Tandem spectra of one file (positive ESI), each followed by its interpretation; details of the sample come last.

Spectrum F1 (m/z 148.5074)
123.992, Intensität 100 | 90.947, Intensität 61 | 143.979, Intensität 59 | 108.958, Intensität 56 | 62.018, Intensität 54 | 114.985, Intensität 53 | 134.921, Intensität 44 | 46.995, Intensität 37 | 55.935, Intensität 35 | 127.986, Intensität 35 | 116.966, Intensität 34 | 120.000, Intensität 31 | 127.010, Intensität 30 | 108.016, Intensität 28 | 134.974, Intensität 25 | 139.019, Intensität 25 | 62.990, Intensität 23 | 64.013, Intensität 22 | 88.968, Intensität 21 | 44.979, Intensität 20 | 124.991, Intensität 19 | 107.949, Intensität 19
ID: Likely inorganic or metal-containing ion. Confidence 0.80. It comes off at 3.4 min.

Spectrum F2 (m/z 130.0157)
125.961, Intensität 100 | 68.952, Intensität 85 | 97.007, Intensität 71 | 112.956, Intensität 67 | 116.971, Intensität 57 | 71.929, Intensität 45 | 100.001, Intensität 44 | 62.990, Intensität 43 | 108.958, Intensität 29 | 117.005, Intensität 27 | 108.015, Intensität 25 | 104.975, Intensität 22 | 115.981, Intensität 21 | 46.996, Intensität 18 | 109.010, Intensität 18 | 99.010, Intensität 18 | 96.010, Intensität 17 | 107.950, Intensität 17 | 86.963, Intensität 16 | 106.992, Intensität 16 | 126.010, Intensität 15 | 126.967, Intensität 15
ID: Likely inorganic or metal-containing ion. A better scan would help confirm this. Confidence 0.78. It comes off at 3.3 min.

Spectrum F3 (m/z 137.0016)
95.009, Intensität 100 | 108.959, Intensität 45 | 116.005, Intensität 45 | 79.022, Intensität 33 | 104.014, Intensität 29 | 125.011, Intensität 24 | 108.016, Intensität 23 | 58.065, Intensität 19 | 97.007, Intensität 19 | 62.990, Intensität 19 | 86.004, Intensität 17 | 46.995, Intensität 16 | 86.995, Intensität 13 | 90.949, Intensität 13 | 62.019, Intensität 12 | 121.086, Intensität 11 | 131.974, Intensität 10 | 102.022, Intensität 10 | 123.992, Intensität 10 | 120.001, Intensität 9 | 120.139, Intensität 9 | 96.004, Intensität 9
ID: No annotation. It comes off at 3.3 min.

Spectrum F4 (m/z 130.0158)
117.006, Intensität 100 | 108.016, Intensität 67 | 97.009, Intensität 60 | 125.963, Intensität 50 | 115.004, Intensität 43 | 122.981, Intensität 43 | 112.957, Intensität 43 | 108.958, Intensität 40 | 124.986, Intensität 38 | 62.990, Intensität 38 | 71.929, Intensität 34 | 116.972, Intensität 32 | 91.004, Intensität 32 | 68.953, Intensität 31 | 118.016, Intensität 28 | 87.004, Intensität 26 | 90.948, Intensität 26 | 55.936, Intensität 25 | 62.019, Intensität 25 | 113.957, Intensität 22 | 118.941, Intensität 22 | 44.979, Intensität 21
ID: Likely inorganic or metal-containing ion. A better scan would help confirm this. Confidence 0.78. It comes off at 3.3 min.

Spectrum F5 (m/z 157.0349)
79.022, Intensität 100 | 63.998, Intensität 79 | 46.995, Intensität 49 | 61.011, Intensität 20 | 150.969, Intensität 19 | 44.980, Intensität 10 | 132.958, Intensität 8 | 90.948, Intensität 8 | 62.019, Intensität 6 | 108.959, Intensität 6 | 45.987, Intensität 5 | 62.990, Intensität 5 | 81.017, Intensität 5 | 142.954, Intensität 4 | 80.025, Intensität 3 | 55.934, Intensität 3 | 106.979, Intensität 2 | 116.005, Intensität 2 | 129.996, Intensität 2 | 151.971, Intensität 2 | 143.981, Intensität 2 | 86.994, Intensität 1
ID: Tentative composition C4H13O2S2+. Confidence 0.68. It comes off at 3.2 min.
Peaks:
  79.022 C2H7OS+ (loss of C2H6OS)
  62.990 CH3OS+ (loss of C3H10OS)
  61.011 C2H5S+ (loss of C2H8O2S)
  46.995 CH3S+
  44.980 CHS+

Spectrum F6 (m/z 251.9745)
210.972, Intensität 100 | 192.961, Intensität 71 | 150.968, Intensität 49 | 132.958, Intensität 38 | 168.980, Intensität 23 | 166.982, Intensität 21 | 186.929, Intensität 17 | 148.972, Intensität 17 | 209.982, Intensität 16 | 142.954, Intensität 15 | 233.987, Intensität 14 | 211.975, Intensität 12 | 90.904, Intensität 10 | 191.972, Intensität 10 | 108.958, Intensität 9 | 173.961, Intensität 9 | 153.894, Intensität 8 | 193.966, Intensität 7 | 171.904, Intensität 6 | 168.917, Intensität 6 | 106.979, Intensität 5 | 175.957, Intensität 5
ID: Likely inorganic or metal-containing ion. Confidence 0.80. It comes off at 3.4 min.

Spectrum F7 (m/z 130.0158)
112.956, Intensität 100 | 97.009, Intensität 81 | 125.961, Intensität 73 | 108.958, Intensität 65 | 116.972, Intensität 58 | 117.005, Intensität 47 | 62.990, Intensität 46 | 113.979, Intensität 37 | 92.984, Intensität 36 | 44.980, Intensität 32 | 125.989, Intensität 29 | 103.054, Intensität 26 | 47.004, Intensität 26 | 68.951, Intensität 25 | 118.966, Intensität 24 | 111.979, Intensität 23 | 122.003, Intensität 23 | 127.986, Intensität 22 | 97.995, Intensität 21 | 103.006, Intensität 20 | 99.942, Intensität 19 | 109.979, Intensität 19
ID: Likely inorganic or metal-containing ion. A better scan would help confirm this. Confidence 0.78. It comes off at 3.3 min.

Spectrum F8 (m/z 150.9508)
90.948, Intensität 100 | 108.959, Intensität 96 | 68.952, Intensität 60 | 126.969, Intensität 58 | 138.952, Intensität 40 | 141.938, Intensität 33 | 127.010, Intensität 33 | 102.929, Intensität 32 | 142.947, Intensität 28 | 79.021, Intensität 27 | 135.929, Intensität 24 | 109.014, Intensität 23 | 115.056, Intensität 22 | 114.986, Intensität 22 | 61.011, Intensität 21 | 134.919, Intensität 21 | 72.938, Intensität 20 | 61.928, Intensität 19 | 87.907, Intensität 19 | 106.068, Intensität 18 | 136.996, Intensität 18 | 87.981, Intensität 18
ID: Likely inorganic or metal-containing ion. Confidence 0.65. It comes off at 3.3 min.

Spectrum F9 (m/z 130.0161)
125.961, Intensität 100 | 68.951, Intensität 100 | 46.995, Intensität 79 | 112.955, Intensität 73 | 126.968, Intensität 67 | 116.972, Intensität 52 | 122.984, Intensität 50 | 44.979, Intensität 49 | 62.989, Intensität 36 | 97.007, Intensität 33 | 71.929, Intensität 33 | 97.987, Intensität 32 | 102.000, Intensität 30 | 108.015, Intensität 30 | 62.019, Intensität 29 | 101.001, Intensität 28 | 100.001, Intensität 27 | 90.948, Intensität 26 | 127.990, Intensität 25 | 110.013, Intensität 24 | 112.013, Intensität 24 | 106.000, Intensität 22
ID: Likely inorganic or metal-containing ion. Confidence 0.80. It comes off at 3.4 min.

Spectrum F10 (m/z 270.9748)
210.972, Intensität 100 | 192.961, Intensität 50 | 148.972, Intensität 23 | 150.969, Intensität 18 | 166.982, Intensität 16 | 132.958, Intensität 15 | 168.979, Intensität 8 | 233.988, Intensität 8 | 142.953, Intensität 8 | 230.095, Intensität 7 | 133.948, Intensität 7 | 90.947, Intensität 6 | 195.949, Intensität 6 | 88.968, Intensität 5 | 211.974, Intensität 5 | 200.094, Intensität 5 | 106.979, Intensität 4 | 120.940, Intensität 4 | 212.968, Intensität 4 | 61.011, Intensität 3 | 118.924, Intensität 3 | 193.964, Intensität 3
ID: Likely inorganic or metal-containing ion. Confidence 0.80. It comes off at 3.2 min.

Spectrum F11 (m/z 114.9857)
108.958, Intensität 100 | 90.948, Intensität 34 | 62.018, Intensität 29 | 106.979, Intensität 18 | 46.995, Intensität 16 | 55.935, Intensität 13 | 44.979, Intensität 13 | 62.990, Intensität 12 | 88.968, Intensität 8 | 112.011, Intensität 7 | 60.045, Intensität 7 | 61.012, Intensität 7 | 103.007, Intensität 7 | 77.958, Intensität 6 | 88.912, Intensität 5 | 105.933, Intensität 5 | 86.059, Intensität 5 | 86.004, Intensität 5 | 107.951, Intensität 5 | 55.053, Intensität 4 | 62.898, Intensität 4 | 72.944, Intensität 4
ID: Likely inorganic or metal-containing ion. Confidence 0.80. It comes off at 3.3 min.

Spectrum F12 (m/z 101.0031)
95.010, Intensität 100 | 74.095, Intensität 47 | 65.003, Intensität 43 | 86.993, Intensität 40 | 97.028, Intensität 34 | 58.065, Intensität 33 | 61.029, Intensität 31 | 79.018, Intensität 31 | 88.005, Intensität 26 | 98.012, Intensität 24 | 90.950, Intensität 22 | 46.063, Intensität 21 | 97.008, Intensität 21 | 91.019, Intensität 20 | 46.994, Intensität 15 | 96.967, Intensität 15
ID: Tentative composition C2H6NaOS+. Another ion of the same compound would help confirm this. Much of the strong signal is not assigned to this ion. It comes off at 3.3 min.

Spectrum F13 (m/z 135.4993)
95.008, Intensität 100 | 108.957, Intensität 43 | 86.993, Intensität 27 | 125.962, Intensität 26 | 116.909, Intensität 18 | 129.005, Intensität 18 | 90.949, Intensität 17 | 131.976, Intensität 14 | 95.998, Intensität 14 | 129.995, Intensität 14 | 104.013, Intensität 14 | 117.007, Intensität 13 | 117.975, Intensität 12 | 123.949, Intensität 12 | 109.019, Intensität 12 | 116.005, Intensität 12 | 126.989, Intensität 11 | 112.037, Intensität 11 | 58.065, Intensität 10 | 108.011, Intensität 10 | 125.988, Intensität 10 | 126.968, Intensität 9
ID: No confident match or formula. It comes off at 3.4 min.

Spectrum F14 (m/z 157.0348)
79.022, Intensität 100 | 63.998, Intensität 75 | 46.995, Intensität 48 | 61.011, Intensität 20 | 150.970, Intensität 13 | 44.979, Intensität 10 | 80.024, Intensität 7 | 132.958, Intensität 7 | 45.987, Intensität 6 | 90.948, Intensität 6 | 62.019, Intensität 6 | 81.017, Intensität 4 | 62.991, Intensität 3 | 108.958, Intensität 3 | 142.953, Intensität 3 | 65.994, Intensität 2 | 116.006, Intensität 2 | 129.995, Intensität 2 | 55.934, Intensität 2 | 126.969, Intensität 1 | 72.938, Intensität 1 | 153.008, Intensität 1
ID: Tentative composition C4H13O2S2+. Confidence 0.68. It comes off at 3.2 min.
Peaks:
  79.022 C2H7OS+ (loss of C2H6OS)
  61.011 C2H5S+ (loss of C2H8O2S)
  46.995 CH3S+
  44.979 CHS+

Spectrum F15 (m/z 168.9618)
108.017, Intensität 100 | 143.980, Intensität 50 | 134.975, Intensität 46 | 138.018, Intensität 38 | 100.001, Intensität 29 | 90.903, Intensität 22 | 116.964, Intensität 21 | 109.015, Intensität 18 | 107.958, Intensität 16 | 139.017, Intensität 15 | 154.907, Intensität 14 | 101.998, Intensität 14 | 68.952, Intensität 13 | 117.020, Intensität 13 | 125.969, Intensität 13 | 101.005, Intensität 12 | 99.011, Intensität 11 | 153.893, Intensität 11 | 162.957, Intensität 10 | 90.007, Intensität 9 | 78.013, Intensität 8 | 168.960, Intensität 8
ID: Losses from the precursor: H2S to 134.975. It comes off at 3.4 min.

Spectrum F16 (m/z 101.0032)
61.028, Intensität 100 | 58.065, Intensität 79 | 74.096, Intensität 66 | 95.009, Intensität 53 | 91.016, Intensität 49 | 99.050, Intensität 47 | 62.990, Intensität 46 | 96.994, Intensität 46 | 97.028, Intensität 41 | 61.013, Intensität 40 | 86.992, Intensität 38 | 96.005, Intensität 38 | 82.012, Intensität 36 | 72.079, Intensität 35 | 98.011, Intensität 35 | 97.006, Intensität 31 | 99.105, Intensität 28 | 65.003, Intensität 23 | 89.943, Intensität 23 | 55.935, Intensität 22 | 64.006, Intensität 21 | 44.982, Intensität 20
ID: Tentative composition C2H6NaOS+. Another ion of the same compound would help confirm this. Much of the strong signal is not assigned to this ion. It comes off at 3.3 min.

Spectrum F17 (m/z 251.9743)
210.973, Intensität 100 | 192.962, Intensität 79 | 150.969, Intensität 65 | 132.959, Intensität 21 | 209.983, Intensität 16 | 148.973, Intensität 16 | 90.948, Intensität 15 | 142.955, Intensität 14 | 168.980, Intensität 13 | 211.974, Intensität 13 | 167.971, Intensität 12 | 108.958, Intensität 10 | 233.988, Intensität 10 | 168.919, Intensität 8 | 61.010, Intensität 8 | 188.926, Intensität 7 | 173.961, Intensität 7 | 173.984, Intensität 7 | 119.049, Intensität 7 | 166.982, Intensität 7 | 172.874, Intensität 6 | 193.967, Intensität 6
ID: Likely inorganic or metal-containing ion. Confidence 0.80. It comes off at 3.2 min.

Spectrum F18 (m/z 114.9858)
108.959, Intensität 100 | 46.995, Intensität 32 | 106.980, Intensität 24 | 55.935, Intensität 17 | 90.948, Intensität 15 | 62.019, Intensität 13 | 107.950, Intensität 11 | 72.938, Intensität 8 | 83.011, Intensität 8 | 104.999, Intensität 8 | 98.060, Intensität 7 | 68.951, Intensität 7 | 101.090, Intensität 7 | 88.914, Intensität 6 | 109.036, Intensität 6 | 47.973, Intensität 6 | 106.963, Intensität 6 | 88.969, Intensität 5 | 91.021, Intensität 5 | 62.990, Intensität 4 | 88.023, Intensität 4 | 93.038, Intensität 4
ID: Likely inorganic or metal-containing ion. Confidence 0.80. It comes off at 3.2 min.

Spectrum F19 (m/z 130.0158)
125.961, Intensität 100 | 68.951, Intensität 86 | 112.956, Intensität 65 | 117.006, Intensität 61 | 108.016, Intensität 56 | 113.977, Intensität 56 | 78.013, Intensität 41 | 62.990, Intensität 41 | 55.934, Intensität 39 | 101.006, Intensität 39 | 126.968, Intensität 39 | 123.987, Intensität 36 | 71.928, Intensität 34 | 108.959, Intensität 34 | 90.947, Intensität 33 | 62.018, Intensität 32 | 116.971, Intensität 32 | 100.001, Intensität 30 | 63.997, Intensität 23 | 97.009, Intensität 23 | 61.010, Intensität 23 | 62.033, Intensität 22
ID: Likely inorganic or metal-containing ion. A better scan would help confirm this. Confidence 0.78. It comes off at 3.4 min.

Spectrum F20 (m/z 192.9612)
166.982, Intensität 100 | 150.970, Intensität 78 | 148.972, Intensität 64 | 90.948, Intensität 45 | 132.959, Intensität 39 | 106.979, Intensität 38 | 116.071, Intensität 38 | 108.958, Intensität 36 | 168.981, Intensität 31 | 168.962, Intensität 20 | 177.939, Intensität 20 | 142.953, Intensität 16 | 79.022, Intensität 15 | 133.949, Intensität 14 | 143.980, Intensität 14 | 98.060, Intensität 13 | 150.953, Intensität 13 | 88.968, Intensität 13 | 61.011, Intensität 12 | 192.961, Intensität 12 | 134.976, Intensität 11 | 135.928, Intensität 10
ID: Likely inorganic or metal-containing ion. Confidence 0.80. It comes off at 3.2 min.

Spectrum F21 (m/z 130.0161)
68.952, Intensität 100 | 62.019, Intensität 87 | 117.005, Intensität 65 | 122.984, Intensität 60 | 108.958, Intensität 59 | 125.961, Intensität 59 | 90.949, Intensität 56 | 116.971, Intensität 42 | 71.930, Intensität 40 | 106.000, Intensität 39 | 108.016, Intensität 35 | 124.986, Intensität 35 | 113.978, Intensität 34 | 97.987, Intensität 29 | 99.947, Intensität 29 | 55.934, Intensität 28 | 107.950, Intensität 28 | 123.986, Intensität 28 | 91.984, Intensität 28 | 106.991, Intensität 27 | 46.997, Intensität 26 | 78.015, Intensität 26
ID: Likely inorganic or metal-containing ion. Confidence 0.65. It comes off at 3.4 min.

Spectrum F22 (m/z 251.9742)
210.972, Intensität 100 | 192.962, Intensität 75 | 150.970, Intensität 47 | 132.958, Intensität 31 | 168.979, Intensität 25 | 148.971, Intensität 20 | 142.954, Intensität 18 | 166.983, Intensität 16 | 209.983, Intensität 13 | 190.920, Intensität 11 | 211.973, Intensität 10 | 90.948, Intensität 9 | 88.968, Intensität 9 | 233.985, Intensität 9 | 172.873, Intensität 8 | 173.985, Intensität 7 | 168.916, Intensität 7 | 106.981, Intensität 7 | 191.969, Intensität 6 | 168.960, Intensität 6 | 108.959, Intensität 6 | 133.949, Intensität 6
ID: Likely inorganic or metal-containing ion. Confidence 0.80. It comes off at 3.2 min.

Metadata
Species: Stereospermum acuminatissimum
Study design: Dereplication of iridoid-type compounds in an extract of Stereospermum acuminatissimum using GNPS molecular networking.
Dataset: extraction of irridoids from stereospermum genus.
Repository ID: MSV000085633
